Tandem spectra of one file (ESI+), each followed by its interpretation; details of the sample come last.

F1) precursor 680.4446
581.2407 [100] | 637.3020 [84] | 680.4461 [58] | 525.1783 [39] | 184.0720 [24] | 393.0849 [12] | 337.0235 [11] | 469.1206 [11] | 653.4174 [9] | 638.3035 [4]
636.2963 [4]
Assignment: Ion formula probably C34H67NO10P+. Some main peaks are unassigned, so the spectrum may be mixed. Retention time: 157 s.

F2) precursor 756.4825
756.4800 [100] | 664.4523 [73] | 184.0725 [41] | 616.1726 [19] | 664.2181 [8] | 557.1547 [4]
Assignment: Tentatively the lipid PS 34:4 (C40H70NO10P, [M+H]+). Retention time: 178 s.
Assigned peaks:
- 756.4800 precursor
- 664.4523 C34H67NO9P+ loss of C6H4O

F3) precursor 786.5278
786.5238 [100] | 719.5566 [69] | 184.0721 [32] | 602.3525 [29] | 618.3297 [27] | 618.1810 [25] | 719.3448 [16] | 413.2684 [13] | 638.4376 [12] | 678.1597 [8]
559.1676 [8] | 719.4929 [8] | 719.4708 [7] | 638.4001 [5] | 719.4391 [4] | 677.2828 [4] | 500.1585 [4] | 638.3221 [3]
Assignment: Ion formula probably C42H77NO10P+. Retention time: 195 s.

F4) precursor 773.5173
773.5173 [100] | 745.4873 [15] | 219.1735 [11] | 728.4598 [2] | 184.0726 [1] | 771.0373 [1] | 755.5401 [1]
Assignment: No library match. Formula: undetermined. Precursor loses C2H4 to 745.4873, C2H7N to 728.4598. Retention time: 253 s.

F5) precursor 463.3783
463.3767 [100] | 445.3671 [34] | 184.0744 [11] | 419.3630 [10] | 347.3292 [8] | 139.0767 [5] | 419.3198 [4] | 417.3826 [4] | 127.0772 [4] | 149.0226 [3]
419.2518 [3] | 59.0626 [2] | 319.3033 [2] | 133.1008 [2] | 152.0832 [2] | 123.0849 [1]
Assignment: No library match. Formula: undetermined. Precursor loses H2O to 445.3671. By mass alone: 139.0767 C8H11O2+, 133.1008 C10H13+. Retention time: 262 s.

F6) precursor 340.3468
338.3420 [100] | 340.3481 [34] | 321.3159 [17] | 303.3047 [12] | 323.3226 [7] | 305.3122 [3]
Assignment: Ion formula probably C22H44NO+. The selected precursor is its M+2 isotope peak. Retention time: 270 s.

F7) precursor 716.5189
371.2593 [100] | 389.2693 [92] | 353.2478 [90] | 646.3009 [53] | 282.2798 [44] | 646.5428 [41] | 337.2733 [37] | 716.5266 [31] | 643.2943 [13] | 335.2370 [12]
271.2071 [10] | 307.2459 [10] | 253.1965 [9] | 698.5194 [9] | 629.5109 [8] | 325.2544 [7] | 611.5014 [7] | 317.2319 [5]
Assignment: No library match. Tentative formulas, best first: C39H75NO8P+, score 0.16. Retention time: 292 s.

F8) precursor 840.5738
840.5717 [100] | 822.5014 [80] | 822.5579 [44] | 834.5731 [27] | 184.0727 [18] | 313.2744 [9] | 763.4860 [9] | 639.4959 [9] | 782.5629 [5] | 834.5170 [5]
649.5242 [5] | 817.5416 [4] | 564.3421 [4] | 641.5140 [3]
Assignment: Ion formula probably C46H83NO10P+. Retention time: 319 s.

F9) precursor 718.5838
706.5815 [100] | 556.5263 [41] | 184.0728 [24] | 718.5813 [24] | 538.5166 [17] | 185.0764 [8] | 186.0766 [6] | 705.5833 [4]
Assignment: Tentatively the lipid HexCer 34:0;O3 (C40H79NO9, [M+H]+). Retention time: 355 s.
Assigned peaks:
- 718.5813 precursor
- 556.5263 C38H68O2+•

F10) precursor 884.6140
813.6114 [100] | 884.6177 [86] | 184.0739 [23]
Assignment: Ion formula probably C52H87NO8P+. This scan alone may not settle the call. Retention time: 399 s.

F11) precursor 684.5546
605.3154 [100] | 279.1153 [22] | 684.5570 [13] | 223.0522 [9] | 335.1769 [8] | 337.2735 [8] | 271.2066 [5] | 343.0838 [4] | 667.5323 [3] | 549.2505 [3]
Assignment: Ion formula probably C43H74NO5+. Some main peaks are unassigned, so the spectrum may be mixed. Retention time: 448 s.

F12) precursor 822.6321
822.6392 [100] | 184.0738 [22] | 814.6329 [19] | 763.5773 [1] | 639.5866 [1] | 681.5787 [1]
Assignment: C48H89NO7P+; most likely C48H88NO7P as [M+H]+. No structure assigned. Retention time: 459 s.

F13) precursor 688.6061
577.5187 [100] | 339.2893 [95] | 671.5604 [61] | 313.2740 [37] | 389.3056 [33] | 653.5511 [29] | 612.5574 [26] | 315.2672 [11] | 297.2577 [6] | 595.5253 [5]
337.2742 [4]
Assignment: Ion formula probably C47H78NO2+. This spectrum alone may not be enough to confirm it. Retention time: 482 s.

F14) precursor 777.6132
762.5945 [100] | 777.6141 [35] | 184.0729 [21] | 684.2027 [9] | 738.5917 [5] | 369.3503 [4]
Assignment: Ion formula probably C42H86N2O8P+. Retention time: 487 s.

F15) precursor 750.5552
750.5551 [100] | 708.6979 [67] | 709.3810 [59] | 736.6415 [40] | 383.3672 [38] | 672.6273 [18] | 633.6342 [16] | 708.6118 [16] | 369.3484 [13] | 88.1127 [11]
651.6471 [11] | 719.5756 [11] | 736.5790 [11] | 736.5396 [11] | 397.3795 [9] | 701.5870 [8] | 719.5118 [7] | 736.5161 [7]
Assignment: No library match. Formula: undetermined. Precursor loses CH5N to 719.5118. By mass alone: 88.1127 C5H14N+. Retention time: 539 s.

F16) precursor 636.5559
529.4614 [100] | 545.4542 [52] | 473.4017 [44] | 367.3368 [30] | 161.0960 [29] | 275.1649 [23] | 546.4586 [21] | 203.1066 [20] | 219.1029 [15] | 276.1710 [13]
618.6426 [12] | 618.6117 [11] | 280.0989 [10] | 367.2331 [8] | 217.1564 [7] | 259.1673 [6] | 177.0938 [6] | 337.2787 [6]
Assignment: Ion formula probably C39H74NO5+. Some main peaks are unassigned, so the spectrum may be mixed. Retention time: 542 s.

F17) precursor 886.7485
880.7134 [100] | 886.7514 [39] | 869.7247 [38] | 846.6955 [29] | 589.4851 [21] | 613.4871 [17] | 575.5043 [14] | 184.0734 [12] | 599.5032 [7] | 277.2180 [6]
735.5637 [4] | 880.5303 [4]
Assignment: Ion formula C55H100NO7+; adduct and structure open. This scan alone may not settle the call. Retention time: 552 s.

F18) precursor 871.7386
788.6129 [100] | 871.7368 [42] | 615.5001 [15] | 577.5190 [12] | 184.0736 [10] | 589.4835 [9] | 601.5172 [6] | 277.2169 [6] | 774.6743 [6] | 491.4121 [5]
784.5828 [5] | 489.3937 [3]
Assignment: Ion formula probably C55H99O7+. Another ion of the same compound would help confirm this. Some main peaks are unassigned, so the spectrum may be mixed. Retention time: 570 s.

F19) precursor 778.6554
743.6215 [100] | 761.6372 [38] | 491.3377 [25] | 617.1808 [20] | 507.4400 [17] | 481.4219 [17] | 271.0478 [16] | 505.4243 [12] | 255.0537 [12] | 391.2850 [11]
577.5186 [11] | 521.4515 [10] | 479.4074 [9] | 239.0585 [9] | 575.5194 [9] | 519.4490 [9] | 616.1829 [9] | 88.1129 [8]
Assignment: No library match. Formula: undetermined. Precursor loses H2O + NH3 to 743.6215. By mass alone: 88.1129 C5H14N+. Retention time: 587 s.

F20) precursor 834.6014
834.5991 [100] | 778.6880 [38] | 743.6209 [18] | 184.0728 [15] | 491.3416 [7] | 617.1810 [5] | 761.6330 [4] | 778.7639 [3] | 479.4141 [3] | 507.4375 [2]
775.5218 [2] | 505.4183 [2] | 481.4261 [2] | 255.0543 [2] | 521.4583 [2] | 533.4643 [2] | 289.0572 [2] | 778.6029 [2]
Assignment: Ion formula probably C48H85NO8P+. Retention time: 587 s.

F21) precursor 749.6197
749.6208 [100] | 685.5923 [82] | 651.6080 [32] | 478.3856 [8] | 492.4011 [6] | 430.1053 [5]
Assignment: Tentatively CCC=CCC=CCC=CCC=CCC=CCCCCCC(=O)OC1CCC2(C)C(=CCC3C2CCC2(C)C(C(C)CCC(CC)C(C)C)CCC32)C1 or a related isomer (C51H82O2, [M+Na]+). Class: Steroids and steroid derivatives. Another ion of the same compound would help confirm this. Retention time: 656 s.

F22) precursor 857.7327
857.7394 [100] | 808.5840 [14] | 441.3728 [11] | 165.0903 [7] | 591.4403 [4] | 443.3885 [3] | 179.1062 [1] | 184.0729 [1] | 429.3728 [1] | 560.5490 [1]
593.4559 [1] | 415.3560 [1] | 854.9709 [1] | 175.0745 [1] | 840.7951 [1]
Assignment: Ion formula probably C58H97O4+. Retention time: 665 s.
Assigned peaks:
- 857.7394 precursor
- 593.4559 C39H61O4+
- 591.4403 C39H59O4+
- 443.3885 C30H51O2+
- 441.3728 C30H49O2+
- 429.3728 C29H49O2+
- 415.3560 C28H47O2+
- 179.1062 C11H15O2+
- 165.0903 C10H13O2+

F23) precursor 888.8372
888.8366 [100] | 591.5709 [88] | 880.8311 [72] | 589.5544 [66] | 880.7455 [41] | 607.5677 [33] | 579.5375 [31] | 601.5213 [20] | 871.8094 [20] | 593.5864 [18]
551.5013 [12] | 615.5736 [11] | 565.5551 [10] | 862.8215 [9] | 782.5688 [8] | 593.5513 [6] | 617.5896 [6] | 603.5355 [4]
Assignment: Ion formula probably C57H110NO5+. Retention time: 667 s.
Assigned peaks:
- 888.8366 precursor
- 871.8094 C57H107O5+ loss of NH3
- 862.8215 C55H108NO5+ loss of C2H2
- 617.5896 C41H77O3+
- 615.5736 C41H75O3+
- 607.5677 C39H75O4+
- 603.5355 C39H71O4+
- 593.5864 C39H77O3+
- 593.5513 C38H73O4+
- 591.5709 C39H75O3+
- 589.5544 C39H73O3+
- 579.5375 C37H71O4+
- 565.5551 C37H73O3+
- 551.5013 C35H67O4+

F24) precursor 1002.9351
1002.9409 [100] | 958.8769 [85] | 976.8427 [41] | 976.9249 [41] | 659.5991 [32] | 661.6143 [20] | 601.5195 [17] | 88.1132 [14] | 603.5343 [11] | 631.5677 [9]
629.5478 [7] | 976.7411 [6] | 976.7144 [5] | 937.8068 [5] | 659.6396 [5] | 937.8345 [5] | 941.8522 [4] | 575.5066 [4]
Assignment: Ion formula probably C64H124NO6+. Retention time: 669 s.
Assigned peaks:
- 1002.9409 precursor
- 976.9249 C62H122NO6+ loss of C2H2
- 958.8769 C61H116NO6+ loss of C3H8
- 661.6143 C43H81O4+
- 659.5991 C43H79O4+
- 631.5677 C41H75O4+
- 603.5343 C39H71O4+
- 575.5066 C37H67O4+

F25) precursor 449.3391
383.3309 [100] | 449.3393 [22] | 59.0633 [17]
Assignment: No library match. Tentative formulas, best first: C31H45O2+, score 0.19. Retention time: 684 s.

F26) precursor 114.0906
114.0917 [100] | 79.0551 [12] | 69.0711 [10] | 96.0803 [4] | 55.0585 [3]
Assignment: [M+H]+ of C6H11NO, probably Caprolactam, OC1=NCCCCC1. Retention time: 1076 s.
Assigned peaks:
- 114.0917 precursor
- 96.0803 C6H10N+ loss of H2O
- 79.0551 C6H7+ loss of H2O + NH3
- 69.0711 C5H9+ loss of CH3NO
Structure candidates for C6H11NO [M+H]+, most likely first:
- Caprolactam, OC1=NCCCCC1: 0.71
- Cyclohexanone oxime, ON=C1CCCCC1: 0.07
- something else: 0.22

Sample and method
Source: Mus musculus
Treatment: maternal Western high-fat diet, no BPA
Time: 10 months
Material: plasma
Data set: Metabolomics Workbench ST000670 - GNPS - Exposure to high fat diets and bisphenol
